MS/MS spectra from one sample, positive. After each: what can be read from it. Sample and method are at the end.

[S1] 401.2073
33-100%: 173.0963 [C12H13O+],234.1127 [C13H16NO3+ (loss of C9H13NO2)]
8-33%: 191.1068 [C12H15O2+]
0-8%: 80.9480,100.0393,135.0805 [C9H11O+],147.0804,161.0963 [C11H13O+]
Call: C22H29N2O5+; most likely C22H28N2O5 as [M+H]+. No structure assigned. Estimated probability 0.87. It comes off at 533 s.
Ranked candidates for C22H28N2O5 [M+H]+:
- CC(Cc1ccc(OCC2CNC(=O)O2)cc1)NCC(O)COc1ccccc1 (in silico), p=20%
- none of these, p=80%

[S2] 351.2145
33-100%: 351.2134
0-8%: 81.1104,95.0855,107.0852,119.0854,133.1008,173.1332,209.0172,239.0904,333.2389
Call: Composition C18H32NaO5+; not identified further. This ion alone may not settle the call. It comes off at 576 s.

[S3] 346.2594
33-100%: 109.1013 [C8H13+],127.1118 [C8H15O+]
8-33%: 95.0855 [C7H11+],113.0594 [C6H9O2+],211.2060 [C14H27O+ (loss of C4H9NO4)]
0-8%: 81.0700 [C6H9+],123.1169 [C9H15+],251.2006 [C16H27O2+ (loss of C2H9NO3)],275.2006 [C18H27O2+ (loss of H9NO3)],311.2224 [C18H31O4+ (loss of H2O + NH3)]
Call: C18H36NO5+; most likely C18H32O5 as [M+NH4]+. No structure assigned. Estimated probability 0.72. It comes off at 576 s.

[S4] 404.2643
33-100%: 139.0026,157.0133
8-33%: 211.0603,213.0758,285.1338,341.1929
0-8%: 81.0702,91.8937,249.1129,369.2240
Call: By mass alone: 157.0133 C6H5O5+, 81.0702 C6H9+. It comes off at 582 s.

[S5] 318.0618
33-100%: 167.9937 [C7H6NS2+ (loss of C9H10O2)],318.0621 [C16H16NO2S2+ precursor]
8-33%: 123.0440 [C7H7O2+ (loss of C9H9NS2)]
0-8%: 95.0855 [C7H11+],97.0650 [C6H9O+],109.0285 [C6H5O2+],109.0645,109.1011,151.0753 [C9H11O2+ (loss of C7H5NS2)],152.0830
Call: Ion formula probably C16H16NO2S2+. Estimated probability 0.58. It comes off at 583 s.

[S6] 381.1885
33-100%: 309.1309 [C14H22NaO6+ (loss of C4H8O)],381.1865 [C18H30NaO7+ precursor]
8-33%: 145.0426,293.1152
0-8%: 95.0853 [C7H11+],129.0478,151.0955,267.1552,278.0911,325.1219
Call: Ion formula probably C18H30NaO7+. Estimated probability 0.59. It comes off at 583 s.
Ranked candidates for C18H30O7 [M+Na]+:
- CCC(O)COC(=O)C1C2CC(C(C)C2C)C1C(=O)OCC(O)CO, p=11%
- none of these, p=89%

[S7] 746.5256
33-100%: 131.0704 [C6H11O3+]
8-33%: 103.0754 [C5H11O2+],117.0910 [C6H13O2+]
0-8%: 115.0753,175.1330 [C9H19O3+],189.1122
Call: C36H76NO14+; most likely C36H72O14 as [M+NH4]+. No structure assigned. Estimated probability 0.74. It comes off at 584 s.
Ranked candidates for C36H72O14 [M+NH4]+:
- CC(O)COC(C)COC(C)COC(C)COC(C)COC(C)COC(C)COC(C)COC(C)COC(C)COC(C)COC(C)C(=O)O (in silico), p=10%
- CC(O)COC(C)COC(C)COC(C)COC(C)COC(C)COC(C)COC(C)COC(C)COC(C)COC(C)COCCC(=O)O, p=5%
- none of these, p=85%

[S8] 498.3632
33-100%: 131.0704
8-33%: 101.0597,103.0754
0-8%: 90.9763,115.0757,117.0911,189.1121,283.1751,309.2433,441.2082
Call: Ranked ion formulas (unconfirmed): C24H52NO9+ (74% of fragment height). If right, neutral C24H48O9, [M+NH4]+. Under C24H52NO9+: fragments: 283.1751 C12H27O7+, 189.1121 C9H17O4+, 131.0704 C6H11O3+, 117.0911 C6H13O2+, 115.0757 C6H11O2+, 103.0754 C5H11O2+, 101.0597 C5H9O2+. It comes off at 587 s.

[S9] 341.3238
33-100%: 83.0857 [C6H11+],85.1013 [C6H13+],97.1013 [C7H13+],111.1169 [C8H15+]
8-33%: 81.0702 [C6H9+],95.0855 [C7H11+],125.1326 [C9H17+],213.1428,296.2955,323.2397
Call: C22H45S+; most likely C22H44S as [M+H]+. No structure assigned. Estimated probability 0.82. It comes off at 587 s.

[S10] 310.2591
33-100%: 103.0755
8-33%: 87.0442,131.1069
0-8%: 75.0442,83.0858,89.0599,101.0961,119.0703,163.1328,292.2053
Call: By mass alone: 103.0755 C5H11O2+, 87.0442 C4H7O2+. It comes off at 591 s.

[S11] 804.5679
33-100%: 131.0704 [C6H11O3+]
8-33%: 103.0755 [C5H11O2+],117.0911 [C6H13O2+]
0-8%: 85.0648,115.0759,175.1332 [C9H19O3+],184.0732,189.1125 [C9H17O4+],313.3348
Call: C39H82NO15+; most likely C39H78O15 as [M+NH4]+. No structure assigned. Estimated probability 0.77. It comes off at 598 s.
Ranked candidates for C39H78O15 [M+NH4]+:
- CC(O)COC(C)COC(C)COC(C)COC(C)COC(C)COC(C)COC(C)COC(C)COC(C)COC(C)COC(C)COC(C)C(=O)O (in silico), p=7%
- CC(O)COC(C)COC(C)COC(C)COC(C)COC(C)COC(C)COC(C)COC(C)COC(C)COC(C)COC(C)COCCC(=O)O, p=6%
- none of these, p=87%

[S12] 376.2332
33-100%: 139.0027,157.0134 [C6H5O5+]
8-33%: 213.0759
0-8%: 136.1123,175.0238 [C6H7O6+],211.0603,269.1379,341.1956 [C18H29O6+ (loss of H2O + NH3)]
Call: Ion formula probably C18H34NO7+. This ion alone may not settle the call. Estimated probability 0.54. It comes off at 603 s.

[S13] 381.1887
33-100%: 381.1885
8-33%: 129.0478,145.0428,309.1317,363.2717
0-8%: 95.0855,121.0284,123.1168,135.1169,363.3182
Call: By mass alone: 135.1169 C10H15+, 123.1168 C9H15+, 95.0855 C7H11+. It comes off at 608 s.

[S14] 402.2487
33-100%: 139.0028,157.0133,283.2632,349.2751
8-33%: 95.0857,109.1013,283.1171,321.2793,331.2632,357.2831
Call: By mass alone: 157.0133 C6H5O5+, 109.1013 C8H13+, 95.0857 C7H11+. It comes off at 611 s.

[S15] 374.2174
33-100%: 139.0026,157.0134 [C6H5O5+]
8-33%: 81.0701 [C6H9+],95.0856 [C7H11+],109.1011 [C8H13+],189.0312,279.2318,283.1178,293.2473,329.1942
Call: Ion formula probably C18H32NO7+. Estimated probability 0.59. It comes off at 612 s.

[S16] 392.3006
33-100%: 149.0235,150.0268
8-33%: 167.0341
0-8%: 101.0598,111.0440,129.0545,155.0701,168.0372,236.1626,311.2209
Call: By mass alone: 129.0545 C6H9O3+, 111.0440 C6H7O2+. It comes off at 621 s.

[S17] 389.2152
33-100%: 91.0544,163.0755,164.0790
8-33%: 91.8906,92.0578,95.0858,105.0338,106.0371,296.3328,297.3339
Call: Composition C22H30NO5+; not identified further. The selected precursor is its M+1 isotope peak. Estimated probability 0.94. It comes off at 621 s.

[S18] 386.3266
33-100%: 212.1646 [C12H22NO2+ (loss of C10H22O2)],313.3215,341.3165
8-33%: 142.1591 [C9H20N+],170.1541 [C10H20NO+],172.1696 [C10H22NO+]
0-8%: 184.1700
Call: Ion formula probably C22H44NO4+. This ion alone may not settle the call. Estimated probability 0.66. It comes off at 627 s.

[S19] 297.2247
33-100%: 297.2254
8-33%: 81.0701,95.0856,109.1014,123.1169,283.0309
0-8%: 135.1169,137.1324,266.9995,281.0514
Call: By mass alone: 137.1324 C10H17+, 135.1169 C10H15+, 123.1169 C9H15+, 109.1014 C8H13+, 95.0856 C7H11+, 81.0701 C6H9+. It comes off at 643 s.

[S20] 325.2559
33-100%: 325.2574 [C20H37OS+ precursor]
8-33%: 95.0856 [C7H11+],109.1011 [C8H13+],123.1168 [C9H15+]
0-8%: 81.0700 [C6H9+],111.1170 [C8H15+],137.1326 [C10H17+ (loss of C10H20OS)],149.1330 [C11H17+ (loss of C9H20OS)],151.1490 [C11H19+ (loss of C9H18OS)],313.3075
Call: Ion formula probably C20H37OS+. Estimated probability 0.53. It comes off at 662 s.

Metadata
Source given for the study: Ocean Environmental Samples
Instrument: Q Exactive
Method: Q Exactive
Project: 220420 EcoHABMBARI0421 EnvMetabOrbi
